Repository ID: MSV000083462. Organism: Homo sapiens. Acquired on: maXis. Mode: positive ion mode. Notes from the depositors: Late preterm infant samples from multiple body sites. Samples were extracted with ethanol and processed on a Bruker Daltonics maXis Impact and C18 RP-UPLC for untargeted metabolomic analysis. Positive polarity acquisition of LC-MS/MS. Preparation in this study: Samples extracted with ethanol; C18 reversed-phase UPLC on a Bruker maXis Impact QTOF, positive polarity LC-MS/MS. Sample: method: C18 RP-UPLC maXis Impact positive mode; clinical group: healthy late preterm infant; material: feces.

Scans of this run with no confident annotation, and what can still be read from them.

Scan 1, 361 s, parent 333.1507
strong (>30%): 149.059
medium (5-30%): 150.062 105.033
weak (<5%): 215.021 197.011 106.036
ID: Best ion formula, uncertain: C18H22NO5+. What was isolated is the M+1 isotope of that ion. Estimated probability 0.53.

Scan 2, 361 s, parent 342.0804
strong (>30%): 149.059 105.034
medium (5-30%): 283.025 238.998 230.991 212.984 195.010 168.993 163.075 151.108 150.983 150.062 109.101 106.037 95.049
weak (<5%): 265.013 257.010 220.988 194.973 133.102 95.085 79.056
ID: Reads as calcium adduct ion (CaC17H19N2OCl+). Estimated probability 0.55.

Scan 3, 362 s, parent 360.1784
strong (>30%): 149.059 [C9H9O2+]
medium (5-30%): 150.062 105.034 [C7H5O+]
weak (<5%): 106.038
ID: The ion is C20H26NO5+. This scan alone may not settle the call. Estimated probability 0.93.

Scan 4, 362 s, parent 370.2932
strong (>30%): 370.293 [C21H40NO4+ (precursor)] 149.059 [C9H9O2+] 85.029 [C4H5O2+]
medium (5-30%): 311.219 [C18H31O4+] 191.178 [C14H23+] 144.101 [C7H14NO2+] 121.101 [C9H13+] 105.034 [C7H5O+] 97.065 [C6H9O+] 95.084 [C7H11+]
weak (<5%): 209.189 [C14H25O+] 157.049 149.133 139.110 135.116 [C10H15+] 125.096 [C8H13O+] 109.100 107.087 [C8H11+] 105.069 93.070 83.085 79.056
ID: Tentatively the lipid CAR 14:1 (C21H40NO4, [M]+). This scan alone may not settle the call. Estimated probability 0.54.

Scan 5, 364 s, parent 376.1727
strong (>30%): 149.059 [C9H9O2+ (piece *CCOC(=O)c1ccccc1)]
medium (5-30%): 150.062 105.033 [C7H5O+ benzoyl]
ID: [M+NH4]+ of C20H22O6, probably Triethylene glycol dibenzoate, O=C(OCCOCCOCCOC(=O)c1ccccc1)c1ccccc1. This scan alone may not settle the call. Estimated probability 0.90.
Ranked candidates for C20H22O6 [M+NH4]+: Triethylene glycol dibenzoate, O=C(OCCOCCOCCOC(=O)c1ccccc1)c1ccccc1: 90%; none of these: 10%

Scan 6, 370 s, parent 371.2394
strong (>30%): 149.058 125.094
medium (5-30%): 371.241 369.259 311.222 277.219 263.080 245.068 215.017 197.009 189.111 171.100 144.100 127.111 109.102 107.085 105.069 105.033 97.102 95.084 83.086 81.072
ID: By mass alone: 97.102 C7H13+, 83.086 C6H11+, 81.072 C6H9+. No formula scored well. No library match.

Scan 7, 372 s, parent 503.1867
strong (>30%): 149.058 [C9H9O2+]
medium (5-30%): 150.062 105.033 [C7H5O+]
weak (<5%): 337.126 193.084 99.044
ID: Best ion formula, uncertain: C26H31O10+. This scan alone may not settle the call. Estimated probability 0.90.

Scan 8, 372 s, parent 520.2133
strong (>30%): 149.058 [C9H9O2+]
medium (5-30%): 193.084 [C11H13O3+] 150.062 105.033 [C7H5O+]
weak (<5%): 337.126 [C17H21O7+] 184.072 99.044
ID: C26H34NO10+; most likely C26H30O10 as [M+NH4]+. No structure assigned. Class: Benzene and substituted derivatives. This scan alone may not settle the call. Estimated probability 0.85.
Ranked candidates for C26H30O10 [M+NH4]+: O=C(CCC(=O)OCCOCCOC(=O)c1ccccc1)OCCOCCOC(=O)c1ccccc1 (in silico): 19%; none of these: 81%

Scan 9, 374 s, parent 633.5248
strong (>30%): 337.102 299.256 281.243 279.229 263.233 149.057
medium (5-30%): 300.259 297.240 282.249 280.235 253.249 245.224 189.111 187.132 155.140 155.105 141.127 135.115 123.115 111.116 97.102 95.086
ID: Best ion formula, uncertain: C36H73O8+. This scan alone may not settle the call. Much of the strong signal is not assigned to this ion.

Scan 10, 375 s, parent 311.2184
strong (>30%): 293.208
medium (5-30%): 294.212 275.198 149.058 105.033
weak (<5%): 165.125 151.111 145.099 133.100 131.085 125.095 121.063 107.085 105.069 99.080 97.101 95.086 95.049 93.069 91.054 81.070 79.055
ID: The ion is C18H31O4+. This scan alone may not settle the call.

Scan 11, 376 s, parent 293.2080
strong (>30%): 293.208
medium (5-30%): 151.110 [C10H15O+] 121.063 [C8H9O+]
weak (<5%): 275.198 237.145 177.125 165.125 152.114 149.095 [C10H13O+] 145.100 [C11H13+] 133.101 [C10H13+] 131.084 [C10H11+] 121.101 [C9H13+] 109.065 [C7H9O+] 107.086 [C8H11+] 107.048 [C7H7O+] 95.085 [C7H11+] 95.049 [C6H7O+] 93.070 [C7H9+] 81.070 [C6H9+] 81.033 [C5H5O+] 79.055 [C6H7+]
ID: Best ion formula, uncertain: C18H29O3+. This scan alone may not settle the call. Estimated probability 0.89.
Ranked candidates for C18H28O3 [M+H]+: FA 18:4+1O, CCC=CCC1C(=O)C=CC1CCCCCCCC(=O)O: 9%; none of these: 91%

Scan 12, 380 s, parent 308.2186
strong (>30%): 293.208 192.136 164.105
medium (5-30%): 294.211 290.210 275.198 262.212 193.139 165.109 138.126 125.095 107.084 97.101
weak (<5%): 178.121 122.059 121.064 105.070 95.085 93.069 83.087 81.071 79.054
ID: Best ion formula, uncertain: C18H30NO3+. This scan alone may not settle the call. Much of the strong signal is not assigned to this ion.

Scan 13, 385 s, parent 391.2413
strong (>30%): 391.243 [C21H36NaO5+ (precursor)]
medium (5-30%): 335.218 [C18H32NaO4+] 163.074 149.057 [C7H10NaO2+] 105.031 [C5H6NaO+] 93.072 [C7H9+] 91.054 [C7H7+] 85.029 [C4H5O2+]
weak (<5%): 168.037 135.117 131.085
ID: Tentatively the lipid MG 18:3;O (C21H36O5, [M+Na]+). Another ion of the same compound would help confirm this. Estimated probability 0.59.

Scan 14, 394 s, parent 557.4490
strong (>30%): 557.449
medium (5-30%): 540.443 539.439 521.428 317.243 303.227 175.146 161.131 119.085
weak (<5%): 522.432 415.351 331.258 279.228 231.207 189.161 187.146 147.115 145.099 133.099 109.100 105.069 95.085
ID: Precursor loses H2O to 539.439, 2 H2O to 521.428. No formula scored well. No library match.

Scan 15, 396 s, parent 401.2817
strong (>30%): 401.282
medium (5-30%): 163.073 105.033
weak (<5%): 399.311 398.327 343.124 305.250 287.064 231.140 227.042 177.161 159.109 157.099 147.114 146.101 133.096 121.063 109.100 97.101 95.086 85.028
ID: By mass alone: 97.101 C7H13+, 95.086 C7H11+. No formula scored well. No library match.

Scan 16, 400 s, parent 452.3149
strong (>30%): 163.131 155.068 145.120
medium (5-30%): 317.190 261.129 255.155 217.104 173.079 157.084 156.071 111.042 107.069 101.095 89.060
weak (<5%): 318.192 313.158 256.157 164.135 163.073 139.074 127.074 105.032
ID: By mass alone: 107.069 C4H11O3+, 89.060 C4H9O2+. No formula scored well. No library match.

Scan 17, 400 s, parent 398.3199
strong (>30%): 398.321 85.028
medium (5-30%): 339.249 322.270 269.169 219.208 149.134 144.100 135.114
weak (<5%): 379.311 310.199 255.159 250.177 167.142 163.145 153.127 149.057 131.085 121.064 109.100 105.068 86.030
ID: Precursor loses C3H9N to 339.249. By mass alone: 149.134 C11H17+. No formula scored well. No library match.

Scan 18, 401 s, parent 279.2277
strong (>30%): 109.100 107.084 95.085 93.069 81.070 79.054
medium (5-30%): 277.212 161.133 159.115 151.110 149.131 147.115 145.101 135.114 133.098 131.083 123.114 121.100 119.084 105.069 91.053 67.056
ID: By mass alone: 67.056 C5H7+. No formula scored well. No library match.

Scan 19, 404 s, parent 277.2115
strong (>30%): 277.211 [C16H30NaO2+ (precursor)] 151.110 [C8H16NaO+] 135.114 121.100 107.084 105.069 95.085 93.069 91.054 81.070 [C6H9+] 79.054 [C6H7+]
medium (5-30%): 179.140 [C10H20NaO+] 163.110 [C9H16NaO+] 161.129 149.130 147.114 133.100 119.084 109.100 105.044 95.048 67.055 [C5H7+]
ID: Best ion formula, uncertain: C16H30NaO2+. Estimated probability 0.72.

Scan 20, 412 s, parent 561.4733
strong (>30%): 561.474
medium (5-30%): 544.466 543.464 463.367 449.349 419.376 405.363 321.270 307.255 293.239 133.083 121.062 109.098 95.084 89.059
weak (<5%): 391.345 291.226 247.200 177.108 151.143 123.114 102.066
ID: Precursor loses H2O to 543.464. By mass alone: 89.059 C4H9O2+. No formula scored well. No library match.

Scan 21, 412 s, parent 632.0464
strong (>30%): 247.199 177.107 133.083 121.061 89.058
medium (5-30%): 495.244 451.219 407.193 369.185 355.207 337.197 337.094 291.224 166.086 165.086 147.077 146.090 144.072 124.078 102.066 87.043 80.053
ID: By mass alone: 89.058 C4H9O2+, 87.043 C4H7O2+. No formula scored well. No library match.

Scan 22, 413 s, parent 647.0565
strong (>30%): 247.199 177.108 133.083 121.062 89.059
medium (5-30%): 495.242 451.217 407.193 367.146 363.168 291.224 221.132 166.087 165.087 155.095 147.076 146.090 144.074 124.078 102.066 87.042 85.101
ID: By mass alone: 89.059 C4H9O2+, 87.042 C4H7O2+, 85.101 C6H13+. No formula scored well. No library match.
